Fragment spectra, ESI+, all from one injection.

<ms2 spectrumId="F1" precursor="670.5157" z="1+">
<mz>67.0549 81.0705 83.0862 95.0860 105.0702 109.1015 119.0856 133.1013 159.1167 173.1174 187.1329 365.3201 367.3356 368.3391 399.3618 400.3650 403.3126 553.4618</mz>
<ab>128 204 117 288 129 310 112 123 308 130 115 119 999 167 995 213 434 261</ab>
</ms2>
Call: Small ions: 159.1167 C12H15+, 133.1013 C10H13+, 119.0856 C9H11+, 109.1015 C8H13+, 105.0702 C8H9+, 95.0860 C7H11+, 83.0862 C6H11+, 81.0705 C6H9+, 67.0549 C5H7+. Observed at 656 s.

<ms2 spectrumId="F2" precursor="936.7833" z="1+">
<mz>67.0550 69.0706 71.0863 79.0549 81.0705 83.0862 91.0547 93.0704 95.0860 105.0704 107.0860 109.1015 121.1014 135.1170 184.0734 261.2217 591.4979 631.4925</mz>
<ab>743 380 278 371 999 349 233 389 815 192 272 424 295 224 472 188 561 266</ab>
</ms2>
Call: Small ions: 135.1170 C10H15+, 121.1014 C9H13+, 109.1015 C8H13+, 107.0860 C8H11+, 105.0704 C8H9+, 95.0860 C7H11+, 93.0704 C7H9+, 91.0547 C7H7+, 83.0862 C6H11+, 81.0705 C6H9+, 79.0549 C6H7+, 71.0863 C5H11+, 69.0706 C5H9+, 67.0550 C5H7+. Possible markers: 91.0547 (benzyl or tropylium). Observed at 658 s.

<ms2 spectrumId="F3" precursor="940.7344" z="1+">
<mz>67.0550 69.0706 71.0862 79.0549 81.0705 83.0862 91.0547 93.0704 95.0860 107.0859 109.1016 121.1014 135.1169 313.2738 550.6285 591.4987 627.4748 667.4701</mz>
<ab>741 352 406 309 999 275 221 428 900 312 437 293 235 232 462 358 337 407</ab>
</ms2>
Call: Small ions: 135.1169 C10H15+, 121.1014 C9H13+, 109.1016 C8H13+, 107.0859 C8H11+, 95.0860 C7H11+, 93.0704 C7H9+, 91.0547 C7H7+, 83.0862 C6H11+, 81.0705 C6H9+, 79.0549 C6H7+, 71.0862 C5H11+, 69.0706 C5H9+, 67.0550 C5H7+. Possible markers: 91.0547 (benzyl or tropylium). Observed at 662 s.

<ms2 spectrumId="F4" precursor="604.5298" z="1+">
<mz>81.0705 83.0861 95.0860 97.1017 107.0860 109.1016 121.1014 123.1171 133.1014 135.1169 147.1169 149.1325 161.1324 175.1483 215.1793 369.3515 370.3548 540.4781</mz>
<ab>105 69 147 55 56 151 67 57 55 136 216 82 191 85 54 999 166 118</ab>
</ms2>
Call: Ion C38H70NO4+, likely [M+NH4]+ of C38H66O4; structure open. Class: Steroids and steroid derivatives. (p = 0.86). Observed at 664 s.
Assigned peaks: m/z 81.0705 C6H9+; m/z 83.0861 C6H11+; m/z 95.0860 C7H11+; m/z 97.1017 C7H13+; m/z 107.0860 C8H11+; m/z 109.1016 C8H13+; m/z 121.1014 C9H13+; m/z 123.1171 C9H15+; m/z 133.1014 C10H13+; m/z 135.1169 C10H15+; m/z 147.1169 C11H15+; m/z 149.1325 C11H17+; m/z 161.1324 C12H17+; m/z 175.1483 C13H19+; m/z 215.1793 C16H23+; m/z 369.3515 C27H45+; m/z 540.4781 C36H62NO2+ (C2H8O2 lost)

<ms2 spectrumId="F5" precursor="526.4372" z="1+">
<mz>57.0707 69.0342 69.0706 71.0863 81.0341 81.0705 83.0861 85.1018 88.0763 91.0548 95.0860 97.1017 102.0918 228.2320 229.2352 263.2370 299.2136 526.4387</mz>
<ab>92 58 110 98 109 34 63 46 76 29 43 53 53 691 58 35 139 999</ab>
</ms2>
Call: Small ions: 97.1017 C7H13+, 95.0860 C7H11+, 88.0763 C4H10NO+, 85.1018 C6H13+, 83.0861 C6H11+, 81.0341 C5H5O+, 71.0863 C5H11+, 69.0706 C5H9+, 69.0342 C4H5O+, 57.0707 C4H9+. Formula candidates: C31H61NO3P+, score 0.12. Observed at 657 s.

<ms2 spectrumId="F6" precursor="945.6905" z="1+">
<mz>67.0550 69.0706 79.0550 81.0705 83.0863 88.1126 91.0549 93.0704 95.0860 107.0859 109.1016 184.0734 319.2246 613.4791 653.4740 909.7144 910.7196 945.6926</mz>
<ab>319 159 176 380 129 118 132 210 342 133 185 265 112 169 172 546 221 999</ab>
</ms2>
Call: Mass differences fit HCl to 909.7144. Small ions: 109.1016 C8H13+, 107.0859 C8H11+, 95.0860 C7H11+, 93.0704 C7H9+, 91.0549 C7H7+, 88.1126 C5H14N+, 83.0863 C6H11+, 81.0705 C6H9+, 79.0550 C6H7+, 69.0706 C5H9+, 67.0550 C5H7+. Possible markers: 91.0549 (benzyl or tropylium). Observed at 666 s.

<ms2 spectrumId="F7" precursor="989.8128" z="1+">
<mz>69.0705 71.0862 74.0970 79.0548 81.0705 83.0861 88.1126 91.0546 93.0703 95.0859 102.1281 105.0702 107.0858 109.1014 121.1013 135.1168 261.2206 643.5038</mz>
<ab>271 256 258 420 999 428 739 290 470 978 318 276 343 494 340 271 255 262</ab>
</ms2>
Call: Small ions: 135.1168 C10H15+, 121.1013 C9H13+, 109.1014 C8H13+, 107.0858 C8H11+, 105.0702 C8H9+, 102.1281 C6H16N+, 95.0859 C7H11+, 93.0703 C7H9+, 91.0546 C7H7+, 88.1126 C5H14N+, 83.0861 C6H11+, 81.0705 C6H9+, 79.0548 C6H7+, 74.0970 C4H12N+, 71.0862 C5H11+, 69.0705 C5H9+. Possible markers: 91.0546 (benzyl or tropylium). Observed at 669 s.

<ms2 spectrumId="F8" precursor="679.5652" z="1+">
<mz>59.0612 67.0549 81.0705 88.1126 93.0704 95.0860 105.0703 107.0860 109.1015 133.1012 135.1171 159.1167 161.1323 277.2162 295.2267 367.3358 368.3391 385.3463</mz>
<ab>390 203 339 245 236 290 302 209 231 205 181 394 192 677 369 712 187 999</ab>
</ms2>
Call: Best ion formula, uncertain: C45H75O4+. Class: Steroids and steroid derivatives. (p = 0.74). Observed at 658 s.
Assigned peaks: m/z 67.0549 C5H7+; m/z 81.0705 C6H9+; m/z 93.0704 C7H9+; m/z 95.0860 C7H11+; m/z 105.0703 C8H9+; m/z 107.0860 C8H11+; m/z 109.1015 C8H13+; m/z 133.1012 C10H13+; m/z 135.1171 C10H15+; m/z 159.1167 C12H15+; m/z 161.1323 C12H17+; m/z 277.2162 C18H29O2+; m/z 295.2267 C18H31O3+; m/z 367.3358 C27H43+; m/z 385.3463 C27H45O+

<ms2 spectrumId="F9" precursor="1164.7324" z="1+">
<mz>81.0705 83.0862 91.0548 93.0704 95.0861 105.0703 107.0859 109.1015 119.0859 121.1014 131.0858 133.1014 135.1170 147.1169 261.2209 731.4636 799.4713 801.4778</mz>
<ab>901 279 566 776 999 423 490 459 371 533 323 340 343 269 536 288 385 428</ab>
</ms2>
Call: Small ions: 147.1169 C11H15+, 135.1170 C10H15+, 133.1014 C10H13+, 131.0858 C10H11+, 121.1014 C9H13+, 119.0859 C9H11+, 109.1015 C8H13+, 107.0859 C8H11+, 105.0703 C8H9+, 95.0861 C7H11+, 93.0704 C7H9+, 91.0548 C7H7+, 83.0862 C6H11+, 81.0705 C6H9+. Possible markers: 91.0548 (benzyl or tropylium). Observed at 666 s.

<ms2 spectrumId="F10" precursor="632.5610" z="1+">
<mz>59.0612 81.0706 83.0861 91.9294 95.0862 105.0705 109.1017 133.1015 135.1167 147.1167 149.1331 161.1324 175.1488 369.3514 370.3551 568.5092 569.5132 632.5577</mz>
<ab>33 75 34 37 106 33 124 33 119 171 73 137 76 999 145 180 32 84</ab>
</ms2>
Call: Best ion formula, uncertain: C40H74NO4+. (p = 0.74). Observed at 664 s.
Assigned peaks: m/z 81.0706 C6H9+; m/z 95.0862 C7H11+; m/z 109.1017 C8H13+; m/z 135.1167 C10H15+; m/z 147.1167 C11H15+; m/z 149.1331 C11H17+; m/z 161.1324 C12H17+; m/z 175.1488 C13H19+; m/z 369.3514 C27H45+; m/z 568.5092 C38H66NO2+ (C2H8O2 lost); m/z 632.5577 C40H74NO4+ precursor

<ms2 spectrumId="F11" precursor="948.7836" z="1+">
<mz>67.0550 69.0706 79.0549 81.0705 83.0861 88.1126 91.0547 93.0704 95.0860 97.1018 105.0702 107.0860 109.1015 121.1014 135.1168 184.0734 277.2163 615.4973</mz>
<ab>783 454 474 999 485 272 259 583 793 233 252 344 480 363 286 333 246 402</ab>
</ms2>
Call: Small ions: 135.1168 C10H15+, 121.1014 C9H13+, 109.1015 C8H13+, 107.0860 C8H11+, 105.0702 C8H9+, 97.1018 C7H13+, 95.0860 C7H11+, 93.0704 C7H9+, 91.0547 C7H7+, 88.1126 C5H14N+, 83.0861 C6H11+, 81.0705 C6H9+, 79.0549 C6H7+, 69.0706 C5H9+, 67.0550 C5H7+. Possible markers: 91.0547 (benzyl or tropylium). Observed at 666 s.

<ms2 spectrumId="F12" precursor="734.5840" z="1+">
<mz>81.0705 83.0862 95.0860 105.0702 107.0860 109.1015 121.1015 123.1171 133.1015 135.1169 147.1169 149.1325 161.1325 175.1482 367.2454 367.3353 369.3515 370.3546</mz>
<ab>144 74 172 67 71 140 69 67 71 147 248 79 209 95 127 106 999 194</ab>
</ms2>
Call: Best ion formula, uncertain: C42H81NNaO7+. This ion alone may not settle the call. (p = 0.51). Observed at 659 s.
Assigned peaks: m/z 81.0705 C6H9+; m/z 83.0862 C6H11+; m/z 95.0860 C7H11+; m/z 105.0702 C8H9+; m/z 107.0860 C8H11+; m/z 109.1015 C8H13+; m/z 121.1015 C9H13+; m/z 123.1171 C9H15+; m/z 133.1015 C10H13+; m/z 135.1169 C10H15+; m/z 147.1169 C11H15+; m/z 149.1325 C11H17+; m/z 161.1325 C12H17+; m/z 175.1482 C13H19+

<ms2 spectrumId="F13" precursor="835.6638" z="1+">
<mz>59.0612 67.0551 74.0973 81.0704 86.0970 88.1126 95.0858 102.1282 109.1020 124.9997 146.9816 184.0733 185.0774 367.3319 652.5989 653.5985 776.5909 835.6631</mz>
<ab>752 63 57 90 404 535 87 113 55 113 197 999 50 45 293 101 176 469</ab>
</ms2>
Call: Best ion formula, uncertain: C47H93N2NaO6P+. (p = 0.69). Observed at 662 s.
Assigned peaks: m/z 59.0612 C2H7N2+; m/z 67.0551 C5H7+; m/z 74.0973 C4H12N+; m/z 81.0704 C6H9+; m/z 86.0970 C5H12N+; m/z 88.1126 C5H14N+; m/z 95.0858 C7H11+; m/z 102.1282 C6H16N+; m/z 109.1020 C8H13+; m/z 776.5909 C44H84NNaO6P+ (C3H9N lost); m/z 835.6631 C47H93N2NaO6P+ precursor

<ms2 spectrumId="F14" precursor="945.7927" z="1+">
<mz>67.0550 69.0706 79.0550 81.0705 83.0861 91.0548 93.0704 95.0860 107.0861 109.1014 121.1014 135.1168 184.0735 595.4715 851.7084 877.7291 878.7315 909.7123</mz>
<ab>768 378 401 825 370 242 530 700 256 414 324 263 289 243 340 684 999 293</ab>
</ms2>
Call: Best ion formula, uncertain: C57H105N2O8+. This ion alone may not settle the call. (p = 0.64). Observed at 673 s.
Assigned peaks: m/z 67.0550 C5H7+; m/z 69.0706 C5H9+; m/z 79.0550 C6H7+; m/z 81.0705 C6H9+; m/z 83.0861 C6H11+; m/z 91.0548 C7H7+; m/z 93.0704 C7H9+; m/z 95.0860 C7H11+; m/z 107.0861 C8H11+; m/z 109.1014 C8H13+; m/z 121.1014 C9H13+; m/z 135.1168 C10H15+; m/z 595.4715 C34H63N2O6+; m/z 851.7084 C50H95N2O8+ (C7H10 lost); m/z 878.7315 C56H96NO6+ (CH9NO2 lost)

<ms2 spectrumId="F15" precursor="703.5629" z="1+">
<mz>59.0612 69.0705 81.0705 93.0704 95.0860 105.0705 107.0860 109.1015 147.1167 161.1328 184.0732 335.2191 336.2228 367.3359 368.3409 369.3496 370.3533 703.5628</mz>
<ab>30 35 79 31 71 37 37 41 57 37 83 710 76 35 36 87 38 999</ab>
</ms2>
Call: Ion C45H76NaO4+, likely [M+Na]+ of C45H76O4; structure open. A better scan would help confirm this. (p = 0.75). Observed at 658 s.
Assigned peaks: m/z 69.0705 C5H9+; m/z 81.0705 C6H9+; m/z 93.0704 C7H9+; m/z 95.0860 C7H11+; m/z 105.0705 C8H9+; m/z 107.0860 C8H11+; m/z 109.1015 C8H13+; m/z 147.1167 C11H15+; m/z 161.1328 C12H17+; m/z 335.2191 C18H32NaO4+; m/z 703.5628 C45H76NaO4+ precursor

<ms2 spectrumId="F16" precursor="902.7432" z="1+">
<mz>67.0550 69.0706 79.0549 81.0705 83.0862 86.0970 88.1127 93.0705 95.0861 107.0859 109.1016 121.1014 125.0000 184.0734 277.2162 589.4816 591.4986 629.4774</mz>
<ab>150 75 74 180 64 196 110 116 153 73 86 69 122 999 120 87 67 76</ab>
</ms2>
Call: Small ions: 121.1014 C9H13+, 109.1016 C8H13+, 107.0859 C8H11+, 95.0861 C7H11+, 93.0705 C7H9+, 88.1127 C5H14N+, 86.0970 C5H12N+, 83.0862 C6H11+, 81.0705 C6H9+, 79.0549 C6H7+, 69.0706 C5H9+, 67.0550 C5H7+. Observed at 663 s.

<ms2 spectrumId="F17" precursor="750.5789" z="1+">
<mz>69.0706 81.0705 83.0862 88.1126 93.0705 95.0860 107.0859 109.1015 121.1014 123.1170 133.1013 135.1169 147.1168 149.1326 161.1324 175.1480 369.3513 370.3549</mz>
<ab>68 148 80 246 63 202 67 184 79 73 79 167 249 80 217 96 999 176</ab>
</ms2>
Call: Small ions: 161.1324 C12H17+, 149.1326 C11H17+, 147.1168 C11H15+, 135.1169 C10H15+, 133.1013 C10H13+, 123.1170 C9H15+, 121.1014 C9H13+, 109.1015 C8H13+, 107.0859 C8H11+, 95.0860 C7H11+, 93.0705 C7H9+, 88.1126 C5H14N+, 83.0862 C6H11+, 81.0705 C6H9+, 69.0706 C5H9+. Formula candidates: C51H76NO3+, score 0.15. Observed at 657 s.

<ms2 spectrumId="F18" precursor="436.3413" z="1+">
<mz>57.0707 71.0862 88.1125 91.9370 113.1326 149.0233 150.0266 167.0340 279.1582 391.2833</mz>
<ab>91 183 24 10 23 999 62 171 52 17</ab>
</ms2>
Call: Ion C26H46NO4+, likely [M+NH4]+ of C26H42O4; structure open. Class: Benzene and substituted derivatives. (p = 0.92). Observed at 661 s.
Assigned peaks: m/z 57.0707 C4H9+; m/z 71.0862 C5H11+; m/z 149.0233 C8H5O3+; m/z 167.0340 C8H7O4+; m/z 279.1582 C16H23O4+ (C10H23N lost)
Chance of each structure for C26H42O4 [M+NH4]+: Dinonyl phthalate, CCCCCCCCCOC(=O)c1ccccc1C(=O)OCCCCCCCCC 11%; Octyl decyl phthalate, CCCCCCCCCCOC(=O)c1ccccc1C(=O)OCCCCCCCC 5%; 1-O-heptyl 2-O-undecyl benzene-1,2-dicarboxylate, CCCCCCCCCCCOC(=O)c1ccccc1C(=O)OCCCCCCC 4%; bis(2-ethylheptyl) benzene-1,2-dicarboxylate, CCCCCC(CC)COC(=O)c1ccccc1C(=O)OCC(CC)CCCCC 3%; not listed 77%

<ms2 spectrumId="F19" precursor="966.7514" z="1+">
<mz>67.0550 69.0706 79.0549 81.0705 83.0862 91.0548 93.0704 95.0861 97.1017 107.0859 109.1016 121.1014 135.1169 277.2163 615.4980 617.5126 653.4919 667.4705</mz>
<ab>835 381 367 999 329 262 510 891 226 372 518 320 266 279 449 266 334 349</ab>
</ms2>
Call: Small ions: 135.1169 C10H15+, 121.1014 C9H13+, 109.1016 C8H13+, 107.0859 C8H11+, 97.1017 C7H13+, 95.0861 C7H11+, 93.0704 C7H9+, 91.0548 C7H7+, 83.0862 C6H11+, 81.0705 C6H9+, 79.0549 C6H7+, 69.0706 C5H9+, 67.0550 C5H7+. Possible markers: 91.0548 (benzyl or tropylium). Observed at 667 s.

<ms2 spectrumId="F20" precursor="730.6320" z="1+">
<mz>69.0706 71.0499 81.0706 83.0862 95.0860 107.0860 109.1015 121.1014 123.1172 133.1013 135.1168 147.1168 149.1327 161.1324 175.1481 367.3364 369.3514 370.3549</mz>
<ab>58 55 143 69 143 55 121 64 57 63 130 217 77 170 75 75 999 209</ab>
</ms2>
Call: Ion C46H84NO5+, likely [M+NH4]+ of C46H80O5; structure open. A better scan would help confirm this. (p = 0.77). Observed at 656 s.
Assigned peaks: m/z 69.0706 C5H9+; m/z 71.0499 C4H7O+; m/z 81.0706 C6H9+; m/z 83.0862 C6H11+; m/z 95.0860 C7H11+; m/z 107.0860 C8H11+; m/z 109.1015 C8H13+; m/z 121.1014 C9H13+; m/z 123.1172 C9H15+; m/z 133.1013 C10H13+; m/z 135.1168 C10H15+; m/z 147.1168 C11H15+; m/z 149.1327 C11H17+; m/z 161.1324 C12H17+; m/z 175.1481 C13H19+; m/z 367.3364 C27H43+; m/z 369.3514 C27H45+

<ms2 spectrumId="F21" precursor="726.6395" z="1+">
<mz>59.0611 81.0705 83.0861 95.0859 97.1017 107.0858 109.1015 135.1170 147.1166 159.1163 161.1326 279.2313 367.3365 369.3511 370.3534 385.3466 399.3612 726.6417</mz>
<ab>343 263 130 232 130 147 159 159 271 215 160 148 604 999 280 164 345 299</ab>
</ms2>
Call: Ion C47H84NO4+, likely [M+NH4]+ of C47H80O4; structure open. Class: Steroids and steroid derivatives. (p = 0.89). Observed at 673 s.
Assigned peaks: m/z 81.0705 C6H9+; m/z 83.0861 C6H11+; m/z 95.0859 C7H11+; m/z 97.1017 C7H13+; m/z 107.0858 C8H11+; m/z 109.1015 C8H13+; m/z 135.1170 C10H15+; m/z 147.1166 C11H15+; m/z 159.1163 C12H15+; m/z 161.1326 C12H17+; m/z 279.2313 C18H31O2+; m/z 367.3365 C27H43+; m/z 369.3511 C27H45+; m/z 385.3466 C27H45O+; m/z 399.3612 C28H47O+; m/z 726.6417 C47H84NO4+ precursor

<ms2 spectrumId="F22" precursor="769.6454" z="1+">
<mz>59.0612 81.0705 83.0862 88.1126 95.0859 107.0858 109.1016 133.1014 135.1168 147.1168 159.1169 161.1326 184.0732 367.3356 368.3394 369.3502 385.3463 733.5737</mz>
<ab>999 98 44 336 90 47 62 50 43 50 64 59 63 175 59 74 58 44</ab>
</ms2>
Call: Small ions: 161.1326 C12H17+, 159.1169 C12H15+, 147.1168 C11H15+, 133.1014 C10H13+, 109.1016 C8H13+, 95.0859 C7H11+, 88.1126 C5H14N+, 81.0705 C6H9+, 59.0612 C2H7N2+. Observed at 665 s.

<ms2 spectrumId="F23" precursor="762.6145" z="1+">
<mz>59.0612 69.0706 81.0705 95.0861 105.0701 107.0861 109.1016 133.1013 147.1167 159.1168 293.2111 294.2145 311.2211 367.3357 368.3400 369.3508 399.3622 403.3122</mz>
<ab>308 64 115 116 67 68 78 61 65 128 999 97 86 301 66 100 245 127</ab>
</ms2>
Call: Small ions: 159.1168 C12H15+, 147.1167 C11H15+, 133.1013 C10H13+, 109.1016 C8H13+, 107.0861 C8H11+, 105.0701 C8H9+, 95.0861 C7H11+, 81.0705 C6H9+, 69.0706 C5H9+, 59.0612 C2H7N2+. Observed at 669 s.

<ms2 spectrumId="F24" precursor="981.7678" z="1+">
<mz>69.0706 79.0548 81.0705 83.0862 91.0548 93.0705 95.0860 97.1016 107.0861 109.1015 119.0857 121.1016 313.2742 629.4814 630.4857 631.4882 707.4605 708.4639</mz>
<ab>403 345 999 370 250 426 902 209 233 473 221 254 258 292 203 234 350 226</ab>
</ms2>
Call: Small ions: 121.1016 C9H13+, 119.0857 C9H11+, 109.1015 C8H13+, 107.0861 C8H11+, 97.1016 C7H13+, 95.0860 C7H11+, 93.0705 C7H9+, 91.0548 C7H7+, 83.0862 C6H11+, 81.0705 C6H9+, 79.0548 C6H7+, 69.0706 C5H9+. Possible markers: 91.0548 (benzyl or tropylium). Observed at 665 s.

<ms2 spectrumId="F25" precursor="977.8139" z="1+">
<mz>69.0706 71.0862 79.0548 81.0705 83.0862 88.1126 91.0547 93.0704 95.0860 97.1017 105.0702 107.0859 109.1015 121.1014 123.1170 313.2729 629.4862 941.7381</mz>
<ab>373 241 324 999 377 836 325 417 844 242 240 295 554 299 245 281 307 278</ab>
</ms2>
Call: Small ions: 123.1170 C9H15+, 121.1014 C9H13+, 109.1015 C8H13+, 107.0859 C8H11+, 105.0702 C8H9+, 97.1017 C7H13+, 95.0860 C7H11+, 93.0704 C7H9+, 91.0547 C7H7+, 88.1126 C5H14N+, 83.0862 C6H11+, 81.0705 C6H9+, 79.0548 C6H7+, 71.0862 C5H11+, 69.0706 C5H9+. Possible markers: 91.0547 (benzyl or tropylium). Observed at 671 s.

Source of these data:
Organism or sample type: Homo sapiens
Study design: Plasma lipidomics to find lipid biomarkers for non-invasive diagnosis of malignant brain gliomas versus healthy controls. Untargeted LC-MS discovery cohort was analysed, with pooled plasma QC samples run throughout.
Material: plasma
Extract: chloroform/methanol (2:1)
Study: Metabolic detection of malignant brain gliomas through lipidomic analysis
